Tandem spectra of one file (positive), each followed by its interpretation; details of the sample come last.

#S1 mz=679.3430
**over 50%** 340.1757 [C17H26NO6+]
**20 to 50%** 294.1693 [C16H24NO4+]
**5 to 20%** 95.0856 [C7H11+]; 175.1117 [C12H15O+]; 203.1066 [C13H15O2+]; 207.1380 [C13H19O2+]
**up to 5%** 262.1431 [C15H20NO3+]
Result: Ion formula probably C34H51N2O12+. This ion alone may not settle the call. Estimated probability 0.81. tR 310 s.

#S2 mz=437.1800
**over 50%** 253.1225 [C17H17O2+]; 299.1275 [C18H19O4+]; 313.1446 [C19H21O4+]; 341.1379 [C20H21O5+ (loss of C2H8O4)]; 355.1543 [C21H23O5+ (loss of CH6O4)]; 359.1497 [C20H23O6+ (loss of C2H6O3)]; 373.1668; 401.1636; 405.1668; 419.1297; 419.1796
**20 to 50%** 83.0494 [C5H7O+]; 95.0490 [C6H7O+]; 109.0649 [C7H9O+]; 157.1015 [C12H13+]; 173.0957 [C12H13O+]; 199.1116 [C14H15O+]; 201.0909 [C13H13O2+]; 203.1068 [C13H15O2+]; 211.1116 [C15H15O+]; 225.0914 [C15H13O2+]; 225.1272 [C16H17O+]; 239.1068 [C16H15O2+]; 241.1219 [C16H17O2+]; 267.1372 [C18H19O2+]; 271.1326 [C17H19O3+]; 285.1118 [C17H17O4+]; 285.1486 [C18H21O3+]; 287.1281 [C17H19O4+]; 309.1486 [C20H21O3+]; 327.1587 [C20H23O4+]; 359.1120 [C19H19O7+ (loss of C3H10O2)]; 373.1232; 377.1636; 383.1479 [C22H23O6+ (loss of 3 H2O)]; 391.1799
Result: Ion C22H29O9+, likely [M+H]+ of C22H28O9; structure open. Estimated probability 0.86. tR 312 s.

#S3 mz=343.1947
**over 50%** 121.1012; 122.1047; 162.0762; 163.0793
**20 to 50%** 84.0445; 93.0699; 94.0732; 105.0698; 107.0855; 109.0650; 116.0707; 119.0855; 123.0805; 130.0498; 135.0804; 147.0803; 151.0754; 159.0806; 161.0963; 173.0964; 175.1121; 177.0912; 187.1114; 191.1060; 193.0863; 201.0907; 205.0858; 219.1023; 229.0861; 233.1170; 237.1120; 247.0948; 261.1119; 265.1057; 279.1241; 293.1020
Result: Ion formula probably C17H28NO6+. The selected precursor is its M+1 isotope peak. Estimated probability 0.59. tR 314 s.

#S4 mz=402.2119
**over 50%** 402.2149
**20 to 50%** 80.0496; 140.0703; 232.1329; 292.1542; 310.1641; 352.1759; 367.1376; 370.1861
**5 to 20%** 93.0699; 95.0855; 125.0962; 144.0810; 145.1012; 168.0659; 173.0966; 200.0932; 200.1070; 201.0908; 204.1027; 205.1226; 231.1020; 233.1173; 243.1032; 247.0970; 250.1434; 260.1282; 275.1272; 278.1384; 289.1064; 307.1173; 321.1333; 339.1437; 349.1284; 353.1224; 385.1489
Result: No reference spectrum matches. Formula candidates: C19H32NO8+ 0.64. Assuming C19H32NO8+: peaks explained: 370.1861 C18H28NO7+, 352.1759 C18H26NO6+, 339.1437 C17H23O7+, 321.1333 C17H21O6+, 310.1641 C16H24NO5+, 307.1173 C16H19O6+, 292.1542 C16H22NO4+, 289.1064 C16H17O5+, 275.1272 C16H19O4+, 250.1434 C14H20NO3+, 205.1226 C13H17O2+, 204.1027 C12H14NO2+, 201.0908 C13H13O2+, 200.1070 C13H14NO+, 173.0966 C12H13O+, 168.0659 C8H10NO3+, 125.0962 C8H13O+, 95.0855 C7H11+, 93.0699 C7H9+. Precursor loses CH4O to 370.1861. tR 314 s.

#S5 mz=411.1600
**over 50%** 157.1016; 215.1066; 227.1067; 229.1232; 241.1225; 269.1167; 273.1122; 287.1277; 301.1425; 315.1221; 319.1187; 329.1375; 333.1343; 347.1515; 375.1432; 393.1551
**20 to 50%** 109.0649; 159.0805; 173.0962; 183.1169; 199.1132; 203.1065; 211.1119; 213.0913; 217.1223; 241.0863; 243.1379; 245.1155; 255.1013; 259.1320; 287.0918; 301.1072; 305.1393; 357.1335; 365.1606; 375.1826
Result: Probably not a sample metabolite as such: calcium adduct ion, CaC15H33NO7S+. Estimated probability 0.65. tR 320 s.

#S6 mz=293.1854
**over 50%** 86.0965 [C5H12N+]; 120.0808 [C8H10N+]; 180.1019 [C10H14NO2+]
**5 to 20%** 136.0757 [C8H10NO+]; 163.0759 [C10H11O2+]; 173.0958 [C12H13O+]; 187.1117 [C13H15O+]; 229.1220 [C15H17O2+ (loss of CH8N2O)]; 247.1310; 275.1362; 293.1844 [C16H25N2O3+ precursor]
**up to 5%** 145.1014; 159.1173 [C12H15+]; 201.1276 [C14H17O+ (loss of C2H8N2O2)]; 215.1060 [C14H15O2+ (loss of C2H10N2O)]; 219.0763
Result: [M+H]+ of C16H24N2O3; a weak lead is COC(=O)C(Cc1ccccc1)NC(=O)C(N)CC(C)C or something close to it. Class: Carboxylic acids and derivatives. Estimated probability 0.52. tR 320 s.
Candidates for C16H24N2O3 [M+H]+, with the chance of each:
  39% COC(=O)C(Cc1ccccc1)NC(=O)C(N)CC(C)C
  61% none of these

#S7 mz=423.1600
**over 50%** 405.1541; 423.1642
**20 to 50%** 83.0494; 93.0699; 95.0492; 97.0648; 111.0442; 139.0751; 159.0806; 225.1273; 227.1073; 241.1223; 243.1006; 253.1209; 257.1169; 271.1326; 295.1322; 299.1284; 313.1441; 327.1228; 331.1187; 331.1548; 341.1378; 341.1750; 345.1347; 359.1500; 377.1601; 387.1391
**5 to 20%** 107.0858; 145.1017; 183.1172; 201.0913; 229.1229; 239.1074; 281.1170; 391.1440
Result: Likely metal adduct ion. Estimated probability 0.60. tR 321 s.

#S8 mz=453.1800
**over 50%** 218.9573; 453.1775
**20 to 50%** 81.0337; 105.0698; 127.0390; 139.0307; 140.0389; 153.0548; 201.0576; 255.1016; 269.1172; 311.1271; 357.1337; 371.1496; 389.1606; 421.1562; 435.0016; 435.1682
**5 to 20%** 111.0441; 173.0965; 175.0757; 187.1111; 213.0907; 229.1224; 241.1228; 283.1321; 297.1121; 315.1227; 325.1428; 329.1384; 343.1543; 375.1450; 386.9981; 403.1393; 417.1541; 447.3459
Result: Probably not a sample metabolite as such: calcium adduct ion, CaC18H36NO7Cl+. Estimated probability 0.52. tR 322 s.

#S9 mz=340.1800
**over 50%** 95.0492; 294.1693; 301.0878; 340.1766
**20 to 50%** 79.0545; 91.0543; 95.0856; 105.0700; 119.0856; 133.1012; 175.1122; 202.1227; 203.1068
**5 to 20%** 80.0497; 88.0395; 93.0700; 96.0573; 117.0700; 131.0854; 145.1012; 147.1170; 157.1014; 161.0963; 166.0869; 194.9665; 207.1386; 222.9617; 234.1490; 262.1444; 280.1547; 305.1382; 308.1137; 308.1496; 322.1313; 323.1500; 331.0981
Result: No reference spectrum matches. No formula scored well. Small ions: 166.0869 C9H12NO2+, 157.1014 C12H13+, 147.1170 C11H15+, 133.1012 C10H13+, 131.0854 C10H11+, 119.0856 C9H11+, 117.0700 C9H9+, 105.0700 C8H9+, 95.0856 C7H11+, 95.0492 C6H7O+, 93.0700 C7H9+, 91.0543 C7H7+, 88.0395 C3H6NO2+, 80.0497 C5H6N+, 79.0545 C6H7+. tR 323 s.

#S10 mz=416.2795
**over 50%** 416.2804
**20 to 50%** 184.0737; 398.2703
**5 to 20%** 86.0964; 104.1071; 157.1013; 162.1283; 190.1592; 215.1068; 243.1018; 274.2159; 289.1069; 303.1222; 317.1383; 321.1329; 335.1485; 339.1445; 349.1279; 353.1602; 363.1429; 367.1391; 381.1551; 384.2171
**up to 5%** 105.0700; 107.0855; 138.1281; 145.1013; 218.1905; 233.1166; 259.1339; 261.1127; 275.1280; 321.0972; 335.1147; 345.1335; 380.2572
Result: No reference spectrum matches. Formula candidates: C25H38NO4+ 0.92. If right, neutral C25H37NO4, [M+H]+. Assuming C25H38NO4+: main product ions: 398.2703 C25H36NO3+, 380.2572 C25H34NO2+, 275.1280 C16H19O4+, 274.2159 C18H28NO+, 261.1127 C15H17O4+, 259.1339 C16H19O3+, 243.1018 C15H15O3+, 233.1166 C14H17O3+, 218.1905 C15H24N+, 215.1068 C14H15O2+, 190.1592 C13H20N+, 162.1283 C11H16N+, 157.1013 C12H13+, 138.1281 C9H16N+, 107.0855 C8H11+, 105.0700 C8H9+, 104.1071 C5H14NO+, 86.0964 C5H12N+. Precursor loses H2O to 398.2703. tR 325 s.

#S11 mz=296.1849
**over 50%** 296.1854 [C16H26NO4+ precursor]
**5 to 20%** 85.0649 [C5H9O+]; 86.0965 [C5H12N+]; 95.0856 [C7H11+]; 119.0856 [C9H11+]; 133.1012 [C10H13+]; 145.1014; 147.1169 [C11H15+]; 159.1171 [C12H15+]; 175.1120 [C12H15O+]; 187.1120 [C13H15O+]; 203.1068 [C13H15O2+ (loss of C3H11NO2)]; 204.1384 [C13H18NO+ (loss of C3H8O3)]; 207.1383 [C13H19O2+ (loss of C3H7NO2)]; 232.1331 [C14H18NO2+ (loss of C2H8O2)]; 235.1331 [C14H19O3+ (loss of C2H7NO)]; 264.1595 [C15H22NO3+ (loss of CH4O)]
**up to 5%** 81.0701 [C6H9+]; 93.0700 [C7H9+]; 94.0652 [C6H8N+]; 105.0699 [C8H9+]; 121.1013 [C9H13+]; 131.0856 [C10H11+]; 141.0913 [C8H13O2+]; 147.0803 [C10H11O+]; 155.1069 [C9H15O2+]; 157.1014 [C12H13+]; 159.0807 [C11H11O+]; 168.1018 [C9H14NO2+]; 179.1069 [C11H15O2+]; 190.1220 [C12H16NO+]; 191.1069 [C12H15O2+]; 219.1383 [C14H19O2+ (loss of C2H7NO2)]; 236.1643 [C14H22NO2+ (loss of C2H4O2)]; 250.0843; 278.1398
Result: Ion formula probably C16H26NO4+. This scan alone may not settle the call. Estimated probability 0.63. tR 325 s.

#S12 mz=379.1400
**over 50%** 379.1374 [C19H23O8+ precursor]
**20 to 50%** 227.1074 [C15H15O2+]; 241.1228 [C16H17O2+]; 287.1285 [C17H19O4+ (loss of C2H4O4)]; 297.1482; 301.1438 [C18H21O4+ (loss of CH2O4)]; 315.1230 [C18H19O5+ (loss of CH2O2 + H2O)]; 315.1585; 333.1357; 333.1664; 343.1545; 361.1275 [C19H21O7+ (loss of H2O)]; 361.1664
**5 to 20%** 157.1014 [C12H13+]; 171.1166 [C13H15+]; 185.0966 [C13H13O+]; 199.1120 [C14H15O+]; 201.0907 [C13H13O2+]; 211.1118 [C15H15O+]; 213.0915 [C14H13O2+]; 213.1277 [C15H17O+]; 217.1215 [C14H17O2+]; 227.1446; 229.1217 [C15H17O2+]; 255.1013 [C16H15O3+]; 255.1373 [C17H19O2+]; 269.1185; 269.1518; 273.1124 [C16H17O4+]; 283.1323 [C18H19O3+ (loss of CH4O5)]; 287.1644; 301.1074 [C17H17O5+ (loss of C2H6O3)]; 319.1174 [C17H19O6+ (loss of C2H4O2)]; 319.1568; 347.1173; 347.1625
Result: Ion formula probably C19H23O8+. Estimated probability 0.81. tR 326 s.

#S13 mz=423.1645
**over 50%** 405.1530; 423.1667 [C21H27O9+ precursor]
**20 to 50%** 211.1125 [C15H15O+]; 239.1075 [C16H15O2+]; 253.1216 [C17H17O2+]; 257.1172 [C16H17O3+]; 271.1327 [C17H19O3+]; 281.1167 [C18H17O3+]; 285.1115 [C17H17O4+]; 295.1320 [C19H19O3+]; 299.1271 [C18H19O4+]; 313.1426 [C19H21O4+]; 327.1227 [C19H19O5+ (loss of C2H8O4)]; 331.1555; 341.1415; 341.1743; 345.1347; 359.1487 [C20H23O6+ (loss of CH2O2 + H2O)]; 373.1303; 377.1574; 387.1393; 387.1906; 391.1444
**5 to 20%** 107.0854 [C8H11+]; 109.0647 [C7H9O+]; 121.0649 [C8H9O+]; 159.0806 [C11H11O+]; 195.1171 [C15H15+]; 225.1274 [C16H17O+]; 227.1064 [C15H15O2+]; 229.1225 [C15H17O2+]; 273.1118 [C16H17O4+]; 303.1225 [C17H19O5+]; 313.1070 [C18H17O5+]; 331.1176 [C18H19O6+ (loss of C3H8O3)]; 363.1453 [C19H23O7+ (loss of C2H4O2)]
Result: Ion C21H27O9+, likely [M+H]+ of C21H26O9; structure open. Class: Prenol lipids. Estimated probability 0.83. tR 327 s.

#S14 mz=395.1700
**over 50%** 331.1541 [C19H23O5+ (loss of CH2O2 + H2O)]; 359.1499 [C20H23O6+ (loss of 2 H2O)]; 377.1610; 395.1717 [C20H27O8+ precursor]
**20 to 50%** 157.1006 [C12H13+]; 171.1167 [C13H15+]; 173.0960 [C12H13O+]; 185.0966 [C13H13O+]; 187.1122 [C13H15O+]; 199.1121 [C14H15O+]; 201.0908 [C13H13O2+]; 215.1067 [C14H15O2+]; 225.1281 [C16H17O+]; 229.1223 [C15H17O2+]; 239.1086; 243.1024 [C15H15O3+]; 243.1382 [C16H19O2+]; 253.1224 [C17H17O2+]; 257.1167 [C16H17O3+]; 257.1537 [C17H21O2+]; 271.0966; 271.1326 [C17H19O3+]; 275.1281 [C16H19O4+]; 285.1115 [C17H17O4+]; 285.1479 [C18H21O3+]; 299.1271 [C18H19O4+ (loss of C2H8O4)]; 303.1226 [C17H19O5+ (loss of C3H8O3)]; 303.1582 [C18H23O4+ (loss of C2H4O4)]; 313.1433 [C19H21O4+ (loss of CH6O4)]; 317.1390 [C18H21O5+ (loss of C2H6O3)]; 331.1183 [C18H19O6+ (loss of C2H8O2)]; 341.1386 [C20H21O5+ (loss of 3 H2O)]; 345.1352; 349.1265; 349.1656 [C19H25O6+ (loss of CH2O2)]; 363.1501
Result: Ion C20H27O8+, likely [M+H]+ of C20H26O8; structure open. Class: Prenol lipids. Estimated probability 0.95. tR 327 s.

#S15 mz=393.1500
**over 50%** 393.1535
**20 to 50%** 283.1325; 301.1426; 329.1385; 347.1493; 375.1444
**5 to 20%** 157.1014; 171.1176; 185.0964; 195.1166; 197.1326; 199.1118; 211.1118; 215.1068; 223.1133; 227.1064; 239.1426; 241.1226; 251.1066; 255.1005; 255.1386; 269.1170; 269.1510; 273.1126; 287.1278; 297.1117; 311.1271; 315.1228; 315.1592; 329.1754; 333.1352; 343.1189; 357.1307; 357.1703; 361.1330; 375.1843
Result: Probably not a sample metabolite as such: calcium adduct ion, CaC15H31NO6S+. Estimated probability 0.52. tR 328 s.

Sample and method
Source given for the study: environmental samples
MS platform: Q Exactive
Preparation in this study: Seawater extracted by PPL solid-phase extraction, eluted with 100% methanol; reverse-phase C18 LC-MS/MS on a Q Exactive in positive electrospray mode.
Sample: extract: PPL solid-phase extraction, methanol elution; material: seawater dissolved organic matter; latitude and longitude as deposited: 34.85 N, 121.55 W; method: C18 reverse phase, positive ESI, Q Exactive
Dataset: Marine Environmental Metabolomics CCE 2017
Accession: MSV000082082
